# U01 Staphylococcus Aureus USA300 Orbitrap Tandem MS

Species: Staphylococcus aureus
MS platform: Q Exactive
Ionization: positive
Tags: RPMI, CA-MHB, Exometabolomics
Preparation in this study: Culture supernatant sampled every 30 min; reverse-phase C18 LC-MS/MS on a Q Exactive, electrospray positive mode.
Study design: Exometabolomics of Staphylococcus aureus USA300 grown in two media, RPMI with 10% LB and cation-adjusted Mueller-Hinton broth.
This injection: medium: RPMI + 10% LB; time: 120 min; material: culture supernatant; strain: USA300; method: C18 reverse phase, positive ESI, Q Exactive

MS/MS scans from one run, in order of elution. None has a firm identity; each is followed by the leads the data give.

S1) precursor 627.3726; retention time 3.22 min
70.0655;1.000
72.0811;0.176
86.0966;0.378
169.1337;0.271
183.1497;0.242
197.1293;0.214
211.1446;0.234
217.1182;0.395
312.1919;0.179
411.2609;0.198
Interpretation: [M+H]+ of C29H50N6O9; a weak lead is CCC(C)C(NC(=O)C1CCCN1C(=O)C(N)C(C)C)C(=O)NC(C(=O)N1CCCC1C(=O)NC(C(=O)O)C(C)O)C(C)O or something close to it. Likely class: Polypeptides.
Possible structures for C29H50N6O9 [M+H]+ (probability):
  CCC(C)C(NC(=O)C1CCCN1C(=O)C(N)C(C)C)C(=O)NC(C(=O)N1CCCC1C(=O)NC(C(=O)O)C(C)O)C(C)O, p=0.12
  CC(C)CC(NC(=O)C1CCCN1C(=O)C(N)C(C)C)C(=O)NC(C(=O)N1CCCC1C(=O)NC(C(=O)O)C(C)O)C(C)O (in silico), p=0.03
  not listed, p=0.85
Assigned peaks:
  312.1919 C15H26N3O4+
  217.1182 C9H17N2O4+
  211.1446 C11H19N2O2+
  197.1293 C10H17N2O2+
  183.1497 C10H19N2O+
  169.1337 C9H17N2O+
  86.0966 C5H12N+
  72.0811 C4H10N+
  70.0655 C4H8N+

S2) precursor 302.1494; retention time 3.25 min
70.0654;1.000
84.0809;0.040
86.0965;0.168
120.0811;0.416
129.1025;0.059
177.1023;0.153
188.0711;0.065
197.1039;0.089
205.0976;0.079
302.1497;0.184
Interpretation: Ion C16H20N3O3+, likely [M+H]+ of C16H19N3O3; structure open. Likely class: Carboxylic acids and derivatives.
Possible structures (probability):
  prolyltryptophan, O=C(O)C(Cc1c[nH]c2ccccc12)NC(=O)C1CCCN1 as [M+H]+, p=0.15
  O=C1CNC(=O)C2CCCN2C(=O)C(Cc2ccccc2)N1 as [M+H]+ (in silico), p=0.08
  O=C1NCC(=O)N2CCCC2C(=O)NC1Cc1ccccc1 as [M+H]+ (in silico), p=0.05
  Pro-Gly-Phe, O=C(CNC(=O)C1CCCN1)NC(Cc1ccccc1)C(=O)O as [M+H-H2O]+, p=0.03
  not listed, p=0.69
Assigned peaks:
  302.1497 C16H20N3O3+ precursor
  205.0976 C11H13N2O2+ (loss of C5H7NO)
  188.0711 C11H10NO2+
  177.1023 C10H13N2O+
  129.1025 C6H13N2O+
  120.0811 C8H10N+
  86.0965 C5H12N+
  84.0809 C5H10N+
  70.0654 C4H8N+

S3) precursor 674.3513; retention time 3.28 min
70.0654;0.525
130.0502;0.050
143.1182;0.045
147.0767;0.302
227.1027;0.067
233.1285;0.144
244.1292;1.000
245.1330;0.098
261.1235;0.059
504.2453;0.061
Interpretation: [M+H]+ of C32H47N7O9; a weak lead is CC(N)C(=O)NC(C(=O)N1CCCC1C(=O)NC(Cc1ccc(O)cc1)C(=O)N1CCCC1C(=O)NC(CCC(N)=O)C(=O)O)C(C)C or something close to it. Likely class: Carboxylic acids and derivatives.
Possible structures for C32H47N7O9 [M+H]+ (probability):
  CC(N)C(=O)NC(C(=O)N1CCCC1C(=O)NC(Cc1ccc(O)cc1)C(=O)N1CCCC1C(=O)NC(CCC(N)=O)C(=O)O)C(C)C, p=0.56
  not listed, p=0.44
Assigned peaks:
  504.2453 C24H34N5O7+
  261.1235 C14H17N2O3+
  244.1292 C10H18N3O4+
  233.1285 C13H17N2O2+
  227.1027 C10H15N2O4+
  147.0767 C5H11N2O3+
  143.1182 C7H15N2O+
  130.0502 C5H8NO3+
  70.0654 C4H8N+

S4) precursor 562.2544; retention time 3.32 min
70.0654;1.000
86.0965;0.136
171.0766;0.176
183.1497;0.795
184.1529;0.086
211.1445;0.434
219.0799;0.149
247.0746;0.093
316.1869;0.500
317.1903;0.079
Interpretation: Ion C23H40N5O9S+, likely [M+H]+ of C23H39N5O9S; structure open. Likely class: Polypeptides.
Possible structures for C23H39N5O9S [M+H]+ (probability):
  CSCCC(NC(=O)C(N)CC(=O)O)C(=O)N1CCCC1C(=O)NC(CC(C)C)C(=O)NC(CO)C(=O)O (in silico), p=0.11
  not listed, p=0.89
Assigned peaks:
  316.1869 C14H26N3O5+
  211.1445 C11H19N2O2+
  183.1497 C10H19N2O+
  171.0766 C7H11N2O3+
  86.0965 C5H12N+
  70.0654 C4H8N+

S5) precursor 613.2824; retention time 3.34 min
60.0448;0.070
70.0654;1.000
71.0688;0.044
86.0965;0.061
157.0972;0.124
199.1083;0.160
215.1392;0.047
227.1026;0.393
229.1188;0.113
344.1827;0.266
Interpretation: Tentative composition C26H41N6O11+.
Assigned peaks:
  344.1827 C15H26N3O6+
  227.1026 C10H15N2O4+
  215.1392 C10H19N2O3+
  199.1083 C9H15N2O3+
  157.0972 C7H13N2O2+
  86.0965 C5H12N+
  70.0654 C4H8N+
  60.0448 C2H6NO+

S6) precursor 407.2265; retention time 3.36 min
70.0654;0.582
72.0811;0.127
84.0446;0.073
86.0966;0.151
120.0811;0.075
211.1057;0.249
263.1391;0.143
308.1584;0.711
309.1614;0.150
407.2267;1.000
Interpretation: Ion C18H32N4NaO5+, likely [M+Na]+ of C18H32N4O5; structure open. Likely class: Polypeptides.
Assigned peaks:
  407.2267 C18H32N4NaO5+ precursor
  308.1584 C13H23N3NaO4+ (loss of C5H9NO)
  263.1391 C14H19N2O3+
  211.1057 C8H16N2NaO3+
  120.0811 C8H10N+
  86.0966 C5H12N+
  84.0446 C4H6NO+
  72.0811 C4H10N+
  70.0654 C4H8N+

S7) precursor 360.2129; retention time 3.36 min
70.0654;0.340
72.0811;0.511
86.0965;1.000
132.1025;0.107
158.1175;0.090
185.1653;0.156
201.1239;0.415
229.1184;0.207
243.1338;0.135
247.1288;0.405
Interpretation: [M+H]+ of C16H29N3O6; a weak lead is Leu-Asp-Ile, CCC(C)C(NC(=O)C(CC(=O)O)NC(=O)C(N)CC(C)C)C(=O)O or something close to it.
Possible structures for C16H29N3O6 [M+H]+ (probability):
  Ile-Asp-Ile, CCC(C)C(N)C(=O)NC(CC(=O)O)C(=O)NC(C(=O)O)C(C)CC, p=0.11
  Leu-Asp-Leu, CC(C)CC(N)C(=O)NC(CC(=O)O)C(=O)NC(CC(C)C)C(=O)O, p=0.08
  Leu-Asp-Ile, CCC(C)C(NC(=O)C(CC(=O)O)NC(=O)C(N)CC(C)C)C(=O)O, p=0.07
  Ile-Asp-Leu, CCC(C)C(N)C(=O)NC(CC(=O)O)C(=O)NC(CC(C)C)C(=O)O, p=0.06
  not listed, p=0.68
Assigned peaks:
  247.1288 C10H19N2O5+
  243.1338 C11H19N2O4+
  229.1184 C10H17N2O4+
  201.1239 C9H17N2O3+
  185.1653 C10H21N2O+
  158.1175 C8H16NO2+
  132.1025 C6H14NO2+
  86.0965 C5H12N+
  72.0811 C4H10N+
  70.0654 C4H8N+

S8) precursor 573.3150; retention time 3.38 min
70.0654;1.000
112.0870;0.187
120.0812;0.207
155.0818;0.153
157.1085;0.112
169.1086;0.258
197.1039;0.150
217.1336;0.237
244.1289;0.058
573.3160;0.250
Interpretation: [M+H]+ of C27H40N8O6; a weak lead is NC(N)=NCCCC(N)C(=O)NCC(=O)N1CCCC1C(=O)NC(Cc1ccccc1)C(=O)N1CCCC1C(=O)O or something close to it. Likely class: Polypeptides.
Assigned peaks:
  573.3160 C27H41N8O6+ precursor
  244.1289 C10H18N3O4+
  217.1336 C13H17N2O+
  197.1039 C8H13N4O2+
  169.1086 C7H13N4O+
  157.1085 C6H13N4O+
  155.0818 C7H11N2O2+
  120.0812 C8H10N+
  112.0870 C5H10N3+
  70.0654 C4H8N+
